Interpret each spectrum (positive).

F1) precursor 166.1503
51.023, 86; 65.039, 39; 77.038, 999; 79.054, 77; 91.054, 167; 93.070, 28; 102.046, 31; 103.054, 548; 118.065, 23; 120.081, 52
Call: Unassigned. Retention 2.3 min.

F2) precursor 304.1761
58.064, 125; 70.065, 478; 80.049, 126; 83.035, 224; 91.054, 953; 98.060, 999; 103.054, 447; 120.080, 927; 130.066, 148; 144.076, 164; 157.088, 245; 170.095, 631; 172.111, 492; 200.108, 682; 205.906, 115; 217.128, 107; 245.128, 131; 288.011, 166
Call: Likely N=C(N)NCCCC1NC(=O)C(Cc2ccccc2)NC1=O or a close isomer (C15H21N5O2, [M+H]+). (p = 0.71). Retention 2.6 min.
Possible structures for C15H21N5O2 [M+H]+ (probability): N=C(N)NCCCC1NC(=O)C(Cc2ccccc2)NC1=O (71%); something else (29%)
Peaks: 70.065 C4H8N+; 80.049 C5H6N+; 91.054 C7H7+; 98.060 C5H8NO+; 103.054 C8H7+; 120.080 C8H10N+; 130.066 C9H8N+; 144.076 C5H10N3O2+; 157.088 C11H11N+•; 170.095 C12H12N+; 172.111 C12H14N+; 245.128 C14H17N2O2+ loss of CH5N3

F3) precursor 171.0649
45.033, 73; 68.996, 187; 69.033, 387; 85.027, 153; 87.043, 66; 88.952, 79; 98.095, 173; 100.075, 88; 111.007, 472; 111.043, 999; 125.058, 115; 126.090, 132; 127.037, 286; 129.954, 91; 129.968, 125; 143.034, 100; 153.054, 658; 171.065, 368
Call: Ion C8H11O4+, likely [M+H]+ of C8H10O4; structure open. This scan alone may not settle the call. (p = 0.93). Retention 2.8 min.
Possible structures for C8H10O4 [M+H]+ (probability): 4-hydroxy-6-(2-hydroxypropyl)pyran-2-one, CC(O)Cc1cc(O)cc(=O)o1 (in silico) (12%); CC(=O)C1C(O)=CC(=O)OC1C (in silico) (3%); something else (85%)
Peaks: 45.033 C2H5O+; 68.996 C3HO2+; 69.033 C4H5O+; 85.027 C4H5O2+ loss of C4H6O2; 87.043 C4H7O2+ loss of C4H4O2; 111.007 C5H3O3+ loss of C3H8O; 111.043 C6H7O2+ loss of C2H4O2; 143.034 C6H7O4+ loss of C2H4; 153.054 C8H9O3+ loss of H2O; 171.065 C8H11O4+ precursor

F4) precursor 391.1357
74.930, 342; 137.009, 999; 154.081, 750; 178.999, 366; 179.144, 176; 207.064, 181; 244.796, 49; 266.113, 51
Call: Ion formula C18H24NaO8+; adduct and structure open. Another ion of the same compound would help confirm this. Retention 3.2 min.

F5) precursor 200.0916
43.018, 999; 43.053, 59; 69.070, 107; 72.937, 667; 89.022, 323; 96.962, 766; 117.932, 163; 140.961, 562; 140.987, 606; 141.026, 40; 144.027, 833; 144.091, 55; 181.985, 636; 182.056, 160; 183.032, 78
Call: Best ion formula, uncertain: C9H14NO4+. Much of the strong signal is not assigned to this ion. Retention 3.7 min.

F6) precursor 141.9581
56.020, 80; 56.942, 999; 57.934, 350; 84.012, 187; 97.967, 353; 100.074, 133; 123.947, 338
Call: Reads as inorganic or metal-containing ion. (p = 0.65). Retention 3.8 min.

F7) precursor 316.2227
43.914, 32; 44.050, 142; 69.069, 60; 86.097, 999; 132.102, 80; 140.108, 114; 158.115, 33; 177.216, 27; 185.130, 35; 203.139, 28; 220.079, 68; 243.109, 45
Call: Best ion formula, uncertain: C15H30N3O4+. (p = 0.65). Retention 4.0 min.
Possible structures for C15H29N3O4 [M+H]+ (probability): Leu-Ala-Leu, CC(C)CC(N)C(=O)NC(C)C(=O)NC(CC(C)C)C(=O)O (19%); Ile-Ala-Ile, CCC(C)C(N)C(=O)NC(C)C(=O)NC(C(=O)O)C(C)CC (17%); Leu-Ala-Ile, CCC(C)C(NC(=O)C(C)NC(=O)C(N)CC(C)C)C(=O)O (8%); Leu-Ile-Ala, CCC(C)C(NC(=O)C(N)CC(C)C)C(=O)NC(C)C(=O)O (3%); something else (53%)
Peaks: 44.050 C2H6N+; 69.069 C5H9+; 86.097 C5H12N+; 132.102 C6H14NO2+

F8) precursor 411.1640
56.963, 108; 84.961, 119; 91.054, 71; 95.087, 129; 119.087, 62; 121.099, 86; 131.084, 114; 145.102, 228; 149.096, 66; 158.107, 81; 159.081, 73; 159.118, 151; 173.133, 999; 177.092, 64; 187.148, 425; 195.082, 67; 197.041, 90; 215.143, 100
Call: Best ion formula, uncertain: C20H27O9+. (p = 0.76). Retention 4.5 min.
Peaks: 91.054 C7H7+; 131.084 C10H11+; 145.102 C11H13+; 149.096 C10H13O+; 173.133 C13H17+; 187.148 C14H19+; 215.143 C15H19O+

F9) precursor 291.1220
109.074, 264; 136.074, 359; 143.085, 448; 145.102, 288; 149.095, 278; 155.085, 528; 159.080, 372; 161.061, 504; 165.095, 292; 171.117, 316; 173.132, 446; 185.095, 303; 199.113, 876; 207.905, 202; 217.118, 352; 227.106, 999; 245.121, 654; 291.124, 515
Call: Neutral losses: CH2O2 + H2O to 227.106, C5H8O4 to 159.080. Low-mass fragments fit 173.132 C13H17+, 155.085 C12H11+, 143.085 C11H11+. Retention 4.8 min.

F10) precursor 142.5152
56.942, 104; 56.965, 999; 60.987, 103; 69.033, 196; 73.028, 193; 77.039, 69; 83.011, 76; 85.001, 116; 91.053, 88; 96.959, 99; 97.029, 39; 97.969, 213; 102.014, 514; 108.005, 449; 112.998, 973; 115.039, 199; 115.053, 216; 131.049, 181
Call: Unknown. Retention 4.9 min.

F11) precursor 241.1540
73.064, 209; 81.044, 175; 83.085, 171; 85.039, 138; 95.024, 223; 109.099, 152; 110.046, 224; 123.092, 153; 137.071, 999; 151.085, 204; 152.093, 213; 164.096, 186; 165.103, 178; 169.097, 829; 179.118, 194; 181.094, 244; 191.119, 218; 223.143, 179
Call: Ion C12H21N2O3+, likely [M+H]+ of C12H20N2O3; structure open. (p = 0.79). Retention 6.3 min.
Possible structures for C12H20N2O3 [M+H]+ (probability): Neohydroxyaspergillic Acid, CC(C)Cc1ncc(C(O)C(C)C)n(O)c1=O (21%); CCC(C)(O)c1cnc(CC(C)C)c(=O)n1O (16%); something else (63%)
Peaks: 73.064 C4H9O+; 81.044 C4H5N2+; 83.085 C6H11+; 85.039 C3H5N2O+; 95.024 C4H3N2O+; 110.046 C5H6N2O+•; 123.092 C7H11N2+; 137.071 C7H9N2O+; 151.085 C8H11N2O+ loss of C4H10O2; 152.093 C8H12N2O+•; 165.103 C9H13N2O+ loss of C3H8O2; 169.097 C8H13N2O2+ loss of C4H8O; 179.118 C10H15N2O+ loss of C2H6O2; 223.143 C12H19N2O2+ loss of H2O

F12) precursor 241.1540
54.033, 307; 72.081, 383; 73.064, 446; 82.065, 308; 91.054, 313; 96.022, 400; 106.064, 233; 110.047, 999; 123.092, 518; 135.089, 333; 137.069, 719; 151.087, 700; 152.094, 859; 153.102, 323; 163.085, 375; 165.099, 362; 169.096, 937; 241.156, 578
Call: Low-mass fragments fit 153.102 C8H13N2O+, 151.087 C8H11N2O+, 123.092 C7H11N2+, 91.054 C7H7+, 82.065 C5H8N+, 72.081 C4H10N+, 54.033 C3H4N+. Tentative formulas, best first: C12H21N2O3+ (65% of fragment height). Retention 6.8 min.

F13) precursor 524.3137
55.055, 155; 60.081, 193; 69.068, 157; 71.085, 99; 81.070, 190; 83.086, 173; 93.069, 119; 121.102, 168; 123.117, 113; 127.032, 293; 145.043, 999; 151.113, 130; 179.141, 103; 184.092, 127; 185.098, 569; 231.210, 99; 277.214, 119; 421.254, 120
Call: Low-mass fragments fit 93.069 C7H9+, 83.086 C6H11+, 81.070 C6H9+, 71.085 C5H11+, 60.081 C3H10N+, 55.055 C4H7+. Retention 7.3 min.

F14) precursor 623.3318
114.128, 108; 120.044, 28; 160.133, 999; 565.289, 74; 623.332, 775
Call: Low-mass fragments fit 160.133 C8H18NO2+. Tentative formulas, best first: C35H47N2O8+ (62% of fragment height). Retention 7.3 min.

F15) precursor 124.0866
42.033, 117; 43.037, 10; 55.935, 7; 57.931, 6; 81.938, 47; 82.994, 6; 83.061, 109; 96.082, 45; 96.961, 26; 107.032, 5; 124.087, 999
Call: Best ion formula, uncertain: C6H10N3+. Retention 7.6 min.

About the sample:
Organism or sample type: Aspergillus section Flavi
Mass spectrometer: Agilent Quadrupole Time-of-Flight LC/MS
Preparation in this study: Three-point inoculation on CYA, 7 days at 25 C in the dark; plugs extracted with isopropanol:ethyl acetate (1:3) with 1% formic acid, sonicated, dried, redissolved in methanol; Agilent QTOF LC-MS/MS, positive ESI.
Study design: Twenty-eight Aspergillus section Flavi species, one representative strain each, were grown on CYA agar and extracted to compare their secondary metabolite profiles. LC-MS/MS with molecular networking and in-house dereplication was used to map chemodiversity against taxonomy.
Sample: extract: isopropanol:ethyl acetate (1:3) with 1% formic acid; medium: Czapek yeast agar (CYA); material: agar culture plugs; time: 7 days
Title: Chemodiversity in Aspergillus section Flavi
